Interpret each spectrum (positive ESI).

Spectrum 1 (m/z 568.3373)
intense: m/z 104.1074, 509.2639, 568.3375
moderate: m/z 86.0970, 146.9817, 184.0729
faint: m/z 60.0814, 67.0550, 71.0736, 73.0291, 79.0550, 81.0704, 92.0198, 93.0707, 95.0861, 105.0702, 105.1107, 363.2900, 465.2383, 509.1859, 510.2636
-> Tentatively the lipid LPC 20:3 (C28H52NO7P, [M+Na]+). Eluted at 217 s.

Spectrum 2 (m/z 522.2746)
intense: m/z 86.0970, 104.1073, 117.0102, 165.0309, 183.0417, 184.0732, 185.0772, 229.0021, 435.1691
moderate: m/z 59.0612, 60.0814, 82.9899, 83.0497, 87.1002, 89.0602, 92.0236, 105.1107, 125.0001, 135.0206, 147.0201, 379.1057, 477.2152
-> Low-mass fragments fit 104.1073 C5H14NO+, 89.0602 C4H9O2+, 86.0970 C5H12N+, 83.0497 C5H7O+, 60.0814 C3H10N+. No formula scored well. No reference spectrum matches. Eluted at 218 s.

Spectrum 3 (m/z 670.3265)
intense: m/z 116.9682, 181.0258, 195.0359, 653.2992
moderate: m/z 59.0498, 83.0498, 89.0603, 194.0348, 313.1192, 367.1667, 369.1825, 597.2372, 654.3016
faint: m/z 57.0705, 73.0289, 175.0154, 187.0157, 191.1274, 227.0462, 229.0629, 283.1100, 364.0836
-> Likely formula C33H50O9P2 ([M+NH4]+, ion C33H54NO9P2+). Eluted at 218 s.

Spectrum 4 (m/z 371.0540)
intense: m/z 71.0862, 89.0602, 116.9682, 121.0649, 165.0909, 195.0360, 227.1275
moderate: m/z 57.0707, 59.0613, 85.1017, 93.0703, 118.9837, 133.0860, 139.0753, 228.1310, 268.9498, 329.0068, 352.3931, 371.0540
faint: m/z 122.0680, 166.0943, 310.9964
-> Reads as metal adduct ion. A better scan would help confirm this. Eluted at 218 s.

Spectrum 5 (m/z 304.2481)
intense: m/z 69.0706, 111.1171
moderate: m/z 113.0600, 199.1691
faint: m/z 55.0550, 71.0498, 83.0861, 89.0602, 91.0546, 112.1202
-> Peaks explained: 199.1691 C12H23O2+, 113.0600 C6H9O2+, 111.1171 C8H15+, 69.0706 C5H9+. Likely 2,2,4-Trimethyl-1,3-pentadienol diisobutyrate, CC(C)C(=O)OCC(C)(C)C(OC(=O)C(C)C)C(C)C (C16H30O4, [M+NH4]+). Eluted at 219 s.
Possible structures for C16H30O4 [M+NH4]+ (probability): 2,2,4-Trimethyl-1,3-pentadienol diisobutyrate, CC(C)C(=O)OCC(C)(C)C(OC(=O)C(C)C)C(C)C 0.87; (3-butanoyloxy-2,2,4-trimethylpentyl) butanoate, CCCC(=O)OCC(C)(C)C(OC(=O)CCC)C(C)C 0.04; none of these 0.09

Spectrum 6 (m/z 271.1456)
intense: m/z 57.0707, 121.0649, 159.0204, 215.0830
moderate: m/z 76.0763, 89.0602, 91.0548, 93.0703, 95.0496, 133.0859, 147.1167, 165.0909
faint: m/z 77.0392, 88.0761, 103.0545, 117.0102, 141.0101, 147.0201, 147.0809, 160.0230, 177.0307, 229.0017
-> Neutral losses: C4H8 to 215.0830. Likely formula C14H23O3P ([M+H]+, ion C14H24O3P+). Eluted at 219 s.

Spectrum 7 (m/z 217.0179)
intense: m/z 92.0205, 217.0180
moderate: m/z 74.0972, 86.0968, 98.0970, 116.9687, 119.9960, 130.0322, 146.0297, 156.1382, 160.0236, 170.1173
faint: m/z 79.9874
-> No formula scored well. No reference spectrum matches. Eluted at 220 s.

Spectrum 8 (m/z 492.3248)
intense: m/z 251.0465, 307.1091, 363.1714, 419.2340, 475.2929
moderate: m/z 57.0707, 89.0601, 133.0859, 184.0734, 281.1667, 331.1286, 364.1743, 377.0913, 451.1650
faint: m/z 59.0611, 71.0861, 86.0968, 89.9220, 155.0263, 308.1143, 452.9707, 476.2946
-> Composition C28H47NO4P+; not identified further. Eluted at 220 s.

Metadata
Species: Homo sapiens
Instrument: Q-Exactive MS
Study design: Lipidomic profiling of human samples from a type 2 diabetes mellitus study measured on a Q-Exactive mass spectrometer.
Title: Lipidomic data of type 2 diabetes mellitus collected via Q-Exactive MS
Keywords: metabolomics
